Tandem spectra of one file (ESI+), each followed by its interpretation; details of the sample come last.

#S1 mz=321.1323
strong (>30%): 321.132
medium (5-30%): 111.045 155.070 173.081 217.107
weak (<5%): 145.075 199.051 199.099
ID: Unassigned. Observed at 138 s.

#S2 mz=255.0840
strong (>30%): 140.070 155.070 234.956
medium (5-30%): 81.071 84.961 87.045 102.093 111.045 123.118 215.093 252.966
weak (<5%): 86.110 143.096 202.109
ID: Fragments with one fitting formula: 123.118 C9H15+, 87.045 C4H7O2+, 81.071 C6H9+. Observed at 139 s.

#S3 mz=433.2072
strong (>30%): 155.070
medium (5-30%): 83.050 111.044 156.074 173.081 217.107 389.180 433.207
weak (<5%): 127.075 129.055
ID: [M+H]+ of C20H32O10; best candidate, uncertain: 1,4,7,14,17,20-hexaoxacyclohexacosane-8,13,21,26-tetrone, O=C1CCCCC(=O)OCCOCCOC(=O)CCCCC(=O)OCCOCCO1. Likely class: Carboxylic acids and derivatives. Estimated probability 0.67. Observed at 139 s.
Structure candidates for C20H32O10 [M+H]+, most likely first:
1,4,7,14,17,20-hexaoxacyclohexacosane-8,13,21,26-tetrone, O=C1CCCCC(=O)OCCOCCOC(=O)CCCCC(=O)OCCOCCO1 (0.67)
not listed (0.33)
Assigned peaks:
433.207 C20H33O10+ (precursor)
389.180 C18H29O9+ (C2H4O lost)
217.107 C10H17O5+
173.081 C8H13O4+
155.070 C8H11O3+
129.055 C6H9O3+
127.075 C7H11O2+
111.044 C6H7O2+
83.050 C5H7O+

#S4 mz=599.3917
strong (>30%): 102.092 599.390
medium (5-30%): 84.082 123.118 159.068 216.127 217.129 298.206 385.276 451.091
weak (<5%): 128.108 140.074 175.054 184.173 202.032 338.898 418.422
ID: Fragments with one fitting formula: 123.118 C9H15+, 84.082 C5H10N+. Observed at 140 s.

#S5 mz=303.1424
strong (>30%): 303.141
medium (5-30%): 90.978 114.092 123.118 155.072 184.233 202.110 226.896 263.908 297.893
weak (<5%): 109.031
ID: Ion formula C12H24NaO7+; adduct and structure open. Another ion of the same compound would help confirm this. Observed at 140 s.

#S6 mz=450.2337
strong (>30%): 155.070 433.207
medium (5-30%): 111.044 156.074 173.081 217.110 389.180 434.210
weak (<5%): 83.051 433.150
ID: [M+NH4]+ of C20H32O10, probably 1,4,7,14,17,20-hexaoxacyclohexacosane-8,13,21,26-tetrone, O=C1CCCCC(=O)OCCOCCOC(=O)CCCCC(=O)OCCOCCO1. Likely class: Carboxylic acids and derivatives. Estimated probability 0.74. Observed at 141 s.
Structure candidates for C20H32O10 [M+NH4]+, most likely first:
1,4,7,14,17,20-hexaoxacyclohexacosane-8,13,21,26-tetrone, O=C1CCCCC(=O)OCCOCCOC(=O)CCCCC(=O)OCCOCCO1 (0.74)
not listed (0.26)
Assigned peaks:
433.207 C20H33O10+ (NH3 lost)
389.180 C18H29O9+ (C2H7NO lost)
173.081 C8H13O4+
155.070 C8H11O3+
111.044 C6H7O2+
83.051 C5H7O+

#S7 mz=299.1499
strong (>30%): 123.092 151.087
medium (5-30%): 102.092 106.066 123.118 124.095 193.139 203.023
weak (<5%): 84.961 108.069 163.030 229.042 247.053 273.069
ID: Candidate ion formulas, none certain: C16H19N4O2+, score 0.19. Fragments with one fitting formula: 123.118 C9H15+. Observed at 144 s.

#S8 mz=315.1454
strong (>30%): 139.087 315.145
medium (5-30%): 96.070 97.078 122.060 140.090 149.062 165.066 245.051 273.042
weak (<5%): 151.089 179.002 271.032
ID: Candidate ion formulas, none certain: C16H19N4O3+, score 0.30. Fragments with one fitting formula: 97.078 C5H9N2+. Observed at 144 s.

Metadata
Sample origin: Homo sapiens
Instrument: Q Exactive
Preparation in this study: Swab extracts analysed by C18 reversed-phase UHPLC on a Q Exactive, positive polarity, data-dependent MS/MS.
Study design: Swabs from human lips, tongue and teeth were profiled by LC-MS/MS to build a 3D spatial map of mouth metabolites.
Material: mouth swab
Method: C18 RP-UHPLC, Q Exactive, positive mode
Title: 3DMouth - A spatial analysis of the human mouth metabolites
Tags: Human, Swab, Mouth, Teeth
